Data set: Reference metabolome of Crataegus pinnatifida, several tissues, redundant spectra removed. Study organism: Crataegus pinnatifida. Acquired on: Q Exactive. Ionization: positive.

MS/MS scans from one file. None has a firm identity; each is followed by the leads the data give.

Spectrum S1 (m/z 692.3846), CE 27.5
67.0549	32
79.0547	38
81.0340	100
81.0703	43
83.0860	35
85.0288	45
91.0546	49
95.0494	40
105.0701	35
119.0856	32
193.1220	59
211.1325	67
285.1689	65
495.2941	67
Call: A weak lead: MGDG 24:4;O4, C33H54O14, [M+NH4]+.
Assigned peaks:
  67.0549 C5H7+
  79.0547 C6H7+
  81.0340 C5H5O+
  81.0703 C6H9+
  83.0860 C6H11+
  85.0288 C4H5O2+
  91.0546 C7H7+
  95.0494 C6H7O+
  105.0701 C8H9+
  119.0856 C9H11+
  193.1220 C12H17O2+
  211.1325 C12H19O3+
  285.1689 C15H25O5+
  495.2941 C27H43O8+ loss of C6H15NO6

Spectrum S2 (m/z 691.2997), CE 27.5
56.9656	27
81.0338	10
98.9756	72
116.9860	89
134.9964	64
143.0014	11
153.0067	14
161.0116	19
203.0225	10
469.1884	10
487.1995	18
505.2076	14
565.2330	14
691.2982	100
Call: Small ions: 81.0338 C5H5O+. Formula: undetermined. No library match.

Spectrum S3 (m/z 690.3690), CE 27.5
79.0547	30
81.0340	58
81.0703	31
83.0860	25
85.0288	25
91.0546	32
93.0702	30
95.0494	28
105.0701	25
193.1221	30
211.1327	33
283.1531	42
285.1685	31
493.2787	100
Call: A weak lead: MGDG 24:5;O4, C33H52O14, [M+NH4]+.
Assigned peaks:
  79.0547 C6H7+
  81.0340 C5H5O+
  81.0703 C6H9+
  83.0860 C6H11+
  85.0288 C4H5O2+
  91.0546 C7H7+
  93.0702 C7H9+
  95.0494 C6H7O+
  105.0701 C8H9+
  193.1221 C12H17O2+
  211.1327 C12H19O3+
  493.2787 C27H41O8+ loss of C6H15NO6

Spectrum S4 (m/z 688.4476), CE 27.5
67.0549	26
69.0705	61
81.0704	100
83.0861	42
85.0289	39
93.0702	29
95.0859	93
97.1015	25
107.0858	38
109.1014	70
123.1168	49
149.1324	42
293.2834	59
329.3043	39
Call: Candidate ion formulas, none certain: C32H66NO14+ (score 0.57, explains 82%). If right, neutral C32H62O14, [M+NH4]+. If C32H66NO14+: fragment formulas: 329.3043 C20H41O3+, 293.2834 C20H37O+, 149.1324 C11H17+, 123.1168 C9H15+, 109.1014 C8H13+, 107.0858 C8H11+, 97.1015 C7H13+, 95.0859 C7H11+, 93.0702 C7H9+, 85.0289 C4H5O2+, 83.0861 C6H11+, 81.0704 C6H9+, 69.0705 C5H9+, 67.0549 C5H7+. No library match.

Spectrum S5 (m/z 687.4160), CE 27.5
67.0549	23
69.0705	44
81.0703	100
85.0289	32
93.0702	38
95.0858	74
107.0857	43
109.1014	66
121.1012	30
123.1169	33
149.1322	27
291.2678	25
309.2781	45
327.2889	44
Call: Tentative composition C32H63O15+.
Assigned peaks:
  67.0549 C5H7+
  69.0705 C5H9+
  81.0703 C6H9+
  85.0289 C4H5O2+
  93.0702 C7H9+
  95.0858 C7H11+
  107.0857 C8H11+
  109.1014 C8H13+
  121.1012 C9H13+
  123.1169 C9H15+
  149.1322 C11H17+
  291.2678 C20H35O+
  309.2781 C20H37O2+
  327.2889 C20H39O3+

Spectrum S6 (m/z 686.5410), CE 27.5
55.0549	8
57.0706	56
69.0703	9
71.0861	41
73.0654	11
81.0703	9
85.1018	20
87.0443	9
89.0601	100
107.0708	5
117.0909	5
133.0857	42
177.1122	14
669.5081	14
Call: [M+NH4]+ of C35H72O11; a weak lead is CCCCCCCCCCCCCCCOCCOCCOCCOCCOCCOCCOCCOCCOCCOCCO or something close to it. Class: Organooxygen compounds.
Assigned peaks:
  55.0549 C4H7+
  57.0706 C4H9+
  69.0703 C5H9+
  71.0861 C5H11+
  73.0654 C4H9O+
  81.0703 C6H9+
  85.1018 C6H13+
  87.0443 C4H7O2+
  89.0601 C4H9O2+
  107.0708 C4H11O3+
  117.0909 C6H13O2+
  133.0857 C6H13O3+
  177.1122 C8H17O4+
Candidates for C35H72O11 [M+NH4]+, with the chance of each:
  CCCCCCCCCCCCCCCOCCOCCOCCOCCOCCOCCOCCOCCOCCOCCO: 0.40
  not listed: 0.60

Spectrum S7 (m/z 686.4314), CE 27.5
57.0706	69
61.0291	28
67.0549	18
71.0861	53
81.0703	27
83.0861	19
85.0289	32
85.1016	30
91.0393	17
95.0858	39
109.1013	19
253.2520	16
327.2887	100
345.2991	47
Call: Tentative composition C32H64NO14+.
Assigned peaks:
  57.0706 C4H9+
  61.0291 C2H5O2+
  67.0549 C5H7+
  71.0861 C5H11+
  81.0703 C6H9+
  83.0861 C6H11+
  85.0289 C4H5O2+
  85.1016 C6H13+
  91.0393 C3H7O3+
  95.0858 C7H11+
  109.1013 C8H13+
  253.2520 C17H33O+
  327.2887 C20H39O3+
  345.2991 C20H41O4+

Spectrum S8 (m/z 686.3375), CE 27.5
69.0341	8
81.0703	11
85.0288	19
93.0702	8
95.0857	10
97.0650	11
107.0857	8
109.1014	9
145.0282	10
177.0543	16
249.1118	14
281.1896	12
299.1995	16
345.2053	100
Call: Tentative composition C33H52NO14+.
Assigned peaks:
  69.0341 C4H5O+
  81.0703 C6H9+
  85.0288 C4H5O2+
  93.0702 C7H9+
  95.0857 C7H11+
  97.0650 C6H9O+
  107.0857 C8H11+
  109.1014 C8H13+
  145.0282 C9H5O2+
  177.0543 C10H9O3+
  249.1118 C14H17O4+
  281.1896 C20H25O+
  345.2053 C21H29O4+
